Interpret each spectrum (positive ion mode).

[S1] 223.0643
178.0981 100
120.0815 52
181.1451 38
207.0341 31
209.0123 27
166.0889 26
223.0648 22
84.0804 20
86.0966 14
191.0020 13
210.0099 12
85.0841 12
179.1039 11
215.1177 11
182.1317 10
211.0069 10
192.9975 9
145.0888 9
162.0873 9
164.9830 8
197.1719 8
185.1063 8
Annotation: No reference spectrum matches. Formula: undetermined. Fragments with one fitting formula: 120.0815 C8H10N+, 84.0804 C5H10N+. Possible markers: 120.0815 (phenylalanine immonium), 84.0804 (lysine or pipecolate immonium). Elutes at 0.7 min.

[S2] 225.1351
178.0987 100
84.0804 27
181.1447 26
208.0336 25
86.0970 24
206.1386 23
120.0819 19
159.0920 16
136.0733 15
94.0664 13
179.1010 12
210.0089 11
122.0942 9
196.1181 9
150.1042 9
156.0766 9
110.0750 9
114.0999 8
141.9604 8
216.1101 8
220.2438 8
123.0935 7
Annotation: Ion formula probably C10H17N4O2+. (p = 0.69). Elutes at 1.1 min.
Annotated peaks: 84.0804 C5H10N+; 86.0970 C5H12N+; 120.0819 C8H10N+; 156.0766 C6H10N3O2+ (loss of C4H7N); 178.0987 C9H12N3O+ (loss of CH5NO); 181.1447 C9H17N4+ (loss of CO2)

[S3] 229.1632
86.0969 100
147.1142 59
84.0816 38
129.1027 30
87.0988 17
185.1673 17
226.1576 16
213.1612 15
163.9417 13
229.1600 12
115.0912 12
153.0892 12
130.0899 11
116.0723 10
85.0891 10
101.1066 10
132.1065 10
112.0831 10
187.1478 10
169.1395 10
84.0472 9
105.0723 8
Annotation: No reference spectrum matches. Formula: undetermined. Fragments with one fitting formula: 101.1066 C5H13N2+, 86.0969 C5H12N+. Possible markers: 86.0969 (leucine or isoleucine immonium). Elutes at 1.0 min.

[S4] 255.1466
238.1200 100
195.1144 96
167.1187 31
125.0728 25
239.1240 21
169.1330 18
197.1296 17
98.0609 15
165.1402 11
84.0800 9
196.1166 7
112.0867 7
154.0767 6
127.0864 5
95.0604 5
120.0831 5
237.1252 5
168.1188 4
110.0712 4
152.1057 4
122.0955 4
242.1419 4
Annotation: Ion formula probably C11H19N4O3+. (p = 0.58). Elutes at 0.6 min.
Annotated peaks: 84.0800 C5H10N+; 95.0604 C5H7N2+; 98.0609 C5H8NO+; 110.0712 C5H8N3+; 112.0867 C5H10N3+; 127.0864 C6H11N2O+; 167.1187 C9H15N2O+ (loss of C2H4N2O2); 169.1330 C9H17N2O+ (loss of C2H2N2O2); 195.1144 C10H15N2O2+ (loss of CH4N2O); 197.1296 C10H17N2O2+ (loss of CH2N2O); 238.1200 C11H16N3O3+ (loss of NH3)

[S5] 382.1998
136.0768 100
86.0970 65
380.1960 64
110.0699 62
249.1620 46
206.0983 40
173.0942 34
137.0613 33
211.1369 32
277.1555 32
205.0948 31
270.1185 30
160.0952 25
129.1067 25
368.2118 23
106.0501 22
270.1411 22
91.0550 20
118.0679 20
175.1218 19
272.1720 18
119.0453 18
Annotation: Ion formula probably C18H28N3O6+. This scan alone may not settle the call. Elutes at 1.5 min.

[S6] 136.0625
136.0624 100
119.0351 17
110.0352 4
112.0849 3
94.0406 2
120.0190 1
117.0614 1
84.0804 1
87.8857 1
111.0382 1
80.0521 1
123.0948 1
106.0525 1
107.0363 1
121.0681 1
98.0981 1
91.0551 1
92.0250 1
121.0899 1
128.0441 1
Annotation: The ion is C5H6N5+. This scan alone may not settle the call. (p = 0.98). Elutes at 0.5 min.
Annotated peaks: 94.0406 C4H4N3+ (loss of CH2N2); 119.0351 C5H3N4+ (loss of NH3); 136.0624 precursor

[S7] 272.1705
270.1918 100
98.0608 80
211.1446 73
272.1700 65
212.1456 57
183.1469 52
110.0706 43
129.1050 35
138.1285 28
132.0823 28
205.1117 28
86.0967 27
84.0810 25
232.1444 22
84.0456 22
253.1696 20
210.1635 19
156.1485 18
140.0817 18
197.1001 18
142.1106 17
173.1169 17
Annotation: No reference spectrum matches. Formula: undetermined. Fragments with one fitting formula: 140.0817 C6H10N3O+, 138.1285 C9H16N+, 98.0608 C5H8NO+, 84.0456 C4H6NO+. Possible markers: 84.0456 (glutamate or glutamine fragment). Elutes at 1.5 min.

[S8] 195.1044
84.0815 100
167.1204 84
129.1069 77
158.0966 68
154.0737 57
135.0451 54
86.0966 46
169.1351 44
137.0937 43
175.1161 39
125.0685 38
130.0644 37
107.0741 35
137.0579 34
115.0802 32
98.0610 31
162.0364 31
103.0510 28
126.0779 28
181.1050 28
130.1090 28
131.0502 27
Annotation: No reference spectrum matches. Formula: undetermined. Elutes at 1.0 min.

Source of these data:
Species: Eggerthella lenta
Mass spectrometer: maXis
Preparation in this study: Anaerobic culture 72 h at 37 C in ISP2 with 1% arginine; untargeted LC-MS on a maXis QTOF.
Strain: 14A
Method: maXis
Time: 72 h
Medium: ISP2 with 1% arginine
Setting: anaerobic, 37 C
Title: UCSF E lenta cultures of 30 isolates
MassIVE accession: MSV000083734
